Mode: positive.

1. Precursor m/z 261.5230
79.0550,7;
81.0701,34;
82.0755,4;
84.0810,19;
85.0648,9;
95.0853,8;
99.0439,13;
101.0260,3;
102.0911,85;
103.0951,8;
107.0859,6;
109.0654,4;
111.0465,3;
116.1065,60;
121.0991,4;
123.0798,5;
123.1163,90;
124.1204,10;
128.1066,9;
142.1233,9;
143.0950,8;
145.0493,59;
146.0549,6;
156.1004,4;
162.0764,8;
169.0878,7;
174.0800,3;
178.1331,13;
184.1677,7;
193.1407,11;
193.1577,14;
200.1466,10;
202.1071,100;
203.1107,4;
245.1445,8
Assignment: No confident match or formula. RT = 2.6 min

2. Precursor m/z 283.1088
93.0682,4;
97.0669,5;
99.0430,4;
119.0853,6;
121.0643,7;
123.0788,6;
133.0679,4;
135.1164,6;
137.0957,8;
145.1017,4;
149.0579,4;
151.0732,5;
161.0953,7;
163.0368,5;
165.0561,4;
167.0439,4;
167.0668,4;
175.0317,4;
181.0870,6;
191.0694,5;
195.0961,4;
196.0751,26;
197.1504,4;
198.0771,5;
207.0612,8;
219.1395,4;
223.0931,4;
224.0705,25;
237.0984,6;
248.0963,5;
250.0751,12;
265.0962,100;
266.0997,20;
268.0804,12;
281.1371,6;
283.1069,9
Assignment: Likely formula C16H14N2O3 ([M+H]+, ion C16H15N2O3+). A better scan would help confirm this. Estimated probability 0.77. RT = 3.3 min.
Fragment ions: m/z 99.0430 C5H7O2+ (loss of C11H8N2O) | m/z 119.0853 C9H11+ (loss of C7H4N2O3) | m/z 121.0643 C8H9O+ (loss of C8H6N2O2) | m/z 191.0694 C11H11O3+ (loss of C5H4N2) | m/z 196.0751 C13H10NO+ (loss of C3H5NO2) | m/z 224.0705 C14H10NO2+ (loss of C2H5NO) | m/z 265.0962 C16H13N2O2+ (loss of H2O) | m/z 283.1069 C16H15N2O3+ (precursor)

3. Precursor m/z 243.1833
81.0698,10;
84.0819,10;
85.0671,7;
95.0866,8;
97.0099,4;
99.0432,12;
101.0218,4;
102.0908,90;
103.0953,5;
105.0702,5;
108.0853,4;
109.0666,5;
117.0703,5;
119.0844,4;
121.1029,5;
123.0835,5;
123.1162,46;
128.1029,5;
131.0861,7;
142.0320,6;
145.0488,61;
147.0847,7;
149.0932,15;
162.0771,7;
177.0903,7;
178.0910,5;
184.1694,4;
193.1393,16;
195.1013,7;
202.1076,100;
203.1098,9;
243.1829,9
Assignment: By mass alone: 123.1162 C9H15+, 105.0702 C8H9+, 81.0698 C6H9+. RT = 1.0 min

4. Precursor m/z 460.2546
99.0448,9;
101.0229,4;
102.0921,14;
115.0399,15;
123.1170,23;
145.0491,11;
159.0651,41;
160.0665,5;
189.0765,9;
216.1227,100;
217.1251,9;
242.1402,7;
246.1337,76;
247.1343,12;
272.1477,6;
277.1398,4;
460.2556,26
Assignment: Likely formula C22H37NO9 ([M+H]+, ion C22H38NO9+). Estimated probability 0.83. RT = 2.7 min.
Structure candidates for C22H37NO9 [M+H]+, most likely first: COC(=O)CCC(=O)OC1CC(C)(C)N(CCOC(=O)CCC(=O)OCCO)C(C)(C)C1 (in silico) 20% | something else 80%
Fragment ions: m/z 101.0229 C4H5O3+ | m/z 123.1170 C9H15+ | m/z 145.0491 C6H9O4+ | m/z 159.0651 C7H11O4+ | m/z 216.1227 C10H18NO4+ | m/z 246.1337 C11H20NO5+ | m/z 272.1477 C13H22NO5+ (loss of C9H16O4) | m/z 460.2556 C22H38NO9+ (precursor)

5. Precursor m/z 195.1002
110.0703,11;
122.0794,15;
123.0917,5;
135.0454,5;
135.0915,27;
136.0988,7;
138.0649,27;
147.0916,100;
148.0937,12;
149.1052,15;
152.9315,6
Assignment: By mass alone: 147.0916 C9H11N2+, 138.0649 C6H8N3O+, 135.0915 C8H11N2+. RT = 2.1 min

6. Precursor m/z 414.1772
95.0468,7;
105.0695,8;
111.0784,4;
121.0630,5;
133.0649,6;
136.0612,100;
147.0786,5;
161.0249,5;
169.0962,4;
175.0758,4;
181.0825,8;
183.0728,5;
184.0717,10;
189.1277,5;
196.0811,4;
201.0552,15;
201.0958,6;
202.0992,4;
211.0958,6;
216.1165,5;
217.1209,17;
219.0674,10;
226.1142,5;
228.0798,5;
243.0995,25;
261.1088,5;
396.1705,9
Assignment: Ion formula probably C20H24N5O5+. Likely class: Purine nucleosides. Estimated probability 0.55. RT = 2.7 min.
Structure candidates for C20H23N5O5 [M+H]+, most likely first: OCC1OC(n2cnc3c(NC4CCCc5c(O)cccc54)ncnc32)C(O)C1O 9% | Nc1ncnc2c1ncn2C1(CC2(O)CCc3ccccc32)OC(CO)C(O)C1O 4% | something else 87%
Fragment ions: m/z 105.0695 C8H9+ | m/z 133.0649 C9H9O+ | m/z 136.0612 C5H6N5+ | m/z 169.0962 C8H13N2O2+ | m/z 184.0717 C7H10N3O3+ | m/z 189.1277 C13H17O+ | m/z 211.0958 C11H15O4+ | m/z 217.1209 C14H17O2+ (loss of C6H7N5O3) | m/z 219.0674 C15H9NO+• | m/z 226.1142 C5H16N5O5+ (loss of C15H8) | m/z 228.0798 C17H10N+ (loss of C3H14N4O5) | m/z 243.0995 C13H13N3O2+•

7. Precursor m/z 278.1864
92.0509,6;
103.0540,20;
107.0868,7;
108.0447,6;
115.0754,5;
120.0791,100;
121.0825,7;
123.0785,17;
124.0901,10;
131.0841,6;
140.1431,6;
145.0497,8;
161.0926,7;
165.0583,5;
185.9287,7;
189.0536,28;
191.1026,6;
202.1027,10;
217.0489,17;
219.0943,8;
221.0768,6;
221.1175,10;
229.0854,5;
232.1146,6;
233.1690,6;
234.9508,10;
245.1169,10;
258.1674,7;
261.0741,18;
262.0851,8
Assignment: By mass alone: 140.1431 C9H18N+, 115.0754 C6H11O2+, 108.0447 C6H6NO+, 103.0540 C8H7+. RT = 2.7 min

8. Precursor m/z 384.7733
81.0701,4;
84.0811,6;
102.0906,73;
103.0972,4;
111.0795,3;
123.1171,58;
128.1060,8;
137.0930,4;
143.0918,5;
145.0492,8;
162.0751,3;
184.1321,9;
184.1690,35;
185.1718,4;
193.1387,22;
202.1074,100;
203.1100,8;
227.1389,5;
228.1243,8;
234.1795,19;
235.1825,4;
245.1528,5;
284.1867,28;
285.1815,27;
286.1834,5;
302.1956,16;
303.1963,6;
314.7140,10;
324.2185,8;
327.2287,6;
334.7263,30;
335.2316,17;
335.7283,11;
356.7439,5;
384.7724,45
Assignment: By mass alone: 143.0918 C5H11N4O+, 123.1171 C9H15+, 84.0811 C5H10N+. RT = 2.4 min

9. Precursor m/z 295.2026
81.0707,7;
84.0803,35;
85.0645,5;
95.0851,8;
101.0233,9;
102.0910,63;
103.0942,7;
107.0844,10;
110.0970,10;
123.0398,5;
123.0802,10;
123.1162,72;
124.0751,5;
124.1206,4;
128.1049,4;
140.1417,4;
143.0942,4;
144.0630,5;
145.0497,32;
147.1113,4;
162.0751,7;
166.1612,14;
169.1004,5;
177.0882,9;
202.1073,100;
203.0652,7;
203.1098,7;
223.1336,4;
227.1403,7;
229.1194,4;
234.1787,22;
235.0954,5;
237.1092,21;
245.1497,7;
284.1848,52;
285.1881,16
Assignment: By mass alone: 123.1162 C9H15+, 107.0844 C8H11+, 102.0910 C5H12NO+, 101.0233 C4H5O3+, 95.0851 C7H11+, 85.0645 C5H9O+, 84.0803 C5H10N+. Possible markers: 84.0803 (lysine or pipecolate immonium). RT = 2.3 min

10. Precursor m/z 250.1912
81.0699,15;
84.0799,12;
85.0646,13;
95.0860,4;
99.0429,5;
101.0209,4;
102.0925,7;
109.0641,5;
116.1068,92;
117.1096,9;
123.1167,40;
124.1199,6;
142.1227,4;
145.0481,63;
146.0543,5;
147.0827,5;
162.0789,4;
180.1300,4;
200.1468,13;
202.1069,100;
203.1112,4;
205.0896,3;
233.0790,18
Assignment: By mass alone: 123.1167 C9H15+, 116.1068 C6H14NO+, 85.0646 C5H9O+, 84.0799 C5H10N+, 81.0699 C6H9+. RT = 2.1 min

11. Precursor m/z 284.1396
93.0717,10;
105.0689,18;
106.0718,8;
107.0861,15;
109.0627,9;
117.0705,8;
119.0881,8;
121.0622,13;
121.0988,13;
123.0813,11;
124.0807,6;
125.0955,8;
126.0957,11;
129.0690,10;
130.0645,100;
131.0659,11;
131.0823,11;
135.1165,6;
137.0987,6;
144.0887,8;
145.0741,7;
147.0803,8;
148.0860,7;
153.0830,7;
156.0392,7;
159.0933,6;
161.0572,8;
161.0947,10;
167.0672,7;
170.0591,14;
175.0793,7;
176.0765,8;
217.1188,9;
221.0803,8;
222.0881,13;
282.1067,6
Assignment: [M+H]+ of C16H17N3O2; a weak lead is cyclo(L-Trp-L-Pro), O=C1NC(Cc2c[nH]c3ccccc23)C(=O)N2CCCC12 or something close to it. Estimated probability 0.56. RT = 3.0 min.
Structure candidates for C16H17N3O2 [M+H]+, most likely first: cyclo(L-Trp-L-Pro), O=C1NC(Cc2c[nH]c3ccccc23)C(=O)N2CCCC12 56% | CC=C1NC(=O)C(Cc2c[nH]c3ccccc23)N(C)C1=O 11% | O=C1NC(Cc2cc3ccccc3[nH]2)C(=O)N2CCCC12 3% | something else 30%
Fragment ions: m/z 105.0689 C8H9+ (loss of C8H9N3O2) | m/z 107.0861 C8H11+ (loss of C8H7N3O2) | m/z 121.0622 C6H7N3+• | m/z 125.0955 C8H13O+ (loss of C8H5N3O) | m/z 129.0690 C10H9+ (loss of C6H9N3O2) | m/z 130.0645 C9H8N+ (loss of C7H10N2O2) | m/z 135.1165 C10H15+ (loss of C6H3N3O2) | m/z 147.0803 C10H11O+ (loss of C6H7N3O) | m/z 148.0860 C8H10N3+ (loss of C8H8O2) | m/z 161.0947 C11H13O+ (loss of C5H5N3O) | m/z 170.0591 C11H8NO+ (loss of C5H10N2O)

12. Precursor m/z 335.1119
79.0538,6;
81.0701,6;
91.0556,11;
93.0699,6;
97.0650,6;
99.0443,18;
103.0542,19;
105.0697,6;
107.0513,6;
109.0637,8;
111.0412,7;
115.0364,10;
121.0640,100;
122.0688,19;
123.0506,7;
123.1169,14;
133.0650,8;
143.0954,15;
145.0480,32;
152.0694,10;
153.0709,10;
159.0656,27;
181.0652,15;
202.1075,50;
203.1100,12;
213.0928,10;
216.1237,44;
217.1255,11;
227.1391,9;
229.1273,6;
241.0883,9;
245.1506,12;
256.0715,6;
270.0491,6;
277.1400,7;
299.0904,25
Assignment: Ion formula probably C17H19O7+. Estimated probability 0.57. RT = 2.9 min.
Fragment ions: m/z 79.0538 C6H7+ | m/z 81.0701 C6H9+ | m/z 93.0699 C7H9+ | m/z 97.0650 C6H9O+ | m/z 99.0443 C5H7O2+ | m/z 103.0542 C8H7+ | m/z 105.0697 C8H9+ | m/z 109.0637 C7H9O+ | m/z 121.0640 C8H9O+ | m/z 123.1169 C9H15+ | m/z 133.0650 C9H9O+ | m/z 159.0656 C7H11O4+ (loss of C10H8O3) | m/z 181.0652 C13H9O+ (loss of C4H10O6) | m/z 299.0904 C17H15O5+ (loss of 2 H2O)

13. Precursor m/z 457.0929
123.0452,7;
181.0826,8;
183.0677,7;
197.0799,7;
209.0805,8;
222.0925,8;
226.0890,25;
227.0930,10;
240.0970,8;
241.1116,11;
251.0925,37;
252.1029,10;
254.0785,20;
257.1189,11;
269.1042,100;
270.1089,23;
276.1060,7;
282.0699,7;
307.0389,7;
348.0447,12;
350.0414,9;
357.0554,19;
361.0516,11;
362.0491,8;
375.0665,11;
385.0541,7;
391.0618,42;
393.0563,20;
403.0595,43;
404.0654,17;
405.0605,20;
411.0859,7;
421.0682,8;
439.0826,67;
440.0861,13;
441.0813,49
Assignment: Mass differences fit H2O to 439.0826, 3 H2O to 403.0595. RT = 3.1 min

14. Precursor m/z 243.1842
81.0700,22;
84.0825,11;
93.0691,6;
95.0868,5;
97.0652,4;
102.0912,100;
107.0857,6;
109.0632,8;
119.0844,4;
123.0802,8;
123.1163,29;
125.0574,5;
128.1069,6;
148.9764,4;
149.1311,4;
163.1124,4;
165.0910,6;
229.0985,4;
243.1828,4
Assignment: By mass alone: 123.1163 C9H15+, 107.0857 C8H11+, 93.0691 C7H9+, 81.0700 C6H9+. RT = 1.5 min

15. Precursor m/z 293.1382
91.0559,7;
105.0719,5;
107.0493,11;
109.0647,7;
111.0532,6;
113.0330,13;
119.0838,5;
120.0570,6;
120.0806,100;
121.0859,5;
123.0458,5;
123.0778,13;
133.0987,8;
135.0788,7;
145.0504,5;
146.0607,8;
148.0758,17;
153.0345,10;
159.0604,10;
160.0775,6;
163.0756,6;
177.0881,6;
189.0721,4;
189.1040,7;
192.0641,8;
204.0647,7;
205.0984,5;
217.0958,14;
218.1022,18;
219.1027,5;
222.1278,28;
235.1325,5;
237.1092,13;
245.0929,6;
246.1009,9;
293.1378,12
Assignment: By mass alone: 120.0806 C8H10N+, 109.0647 C7H9O+, 107.0493 C7H7O+. Possible markers: 120.0806 (phenylalanine immonium). RT = 3.4 min

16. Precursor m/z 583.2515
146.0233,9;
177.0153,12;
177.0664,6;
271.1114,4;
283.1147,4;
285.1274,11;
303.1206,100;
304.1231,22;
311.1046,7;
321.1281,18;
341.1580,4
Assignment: Ion formula probably C30H40NaO10+. Estimated probability 0.80. RT = 3.0 min.
Fragment ions: m/z 177.0153 C7H6NaO4+ | m/z 271.1114 C20H15O+ | m/z 285.1274 C21H17O+ | m/z 341.1580 C17H25O7+

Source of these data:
MS platform: impact HD
Preparation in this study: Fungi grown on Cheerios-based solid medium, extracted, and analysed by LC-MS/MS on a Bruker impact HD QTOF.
Run details: material: fungal culture extract; run type: medium control; medium: Cheerios-based medium
Dataset: Metabolomic fungi samples grown on a Cheerios-based medium UPDATED
Tags: Metabolomic, fungi, Microbes, Cheerios
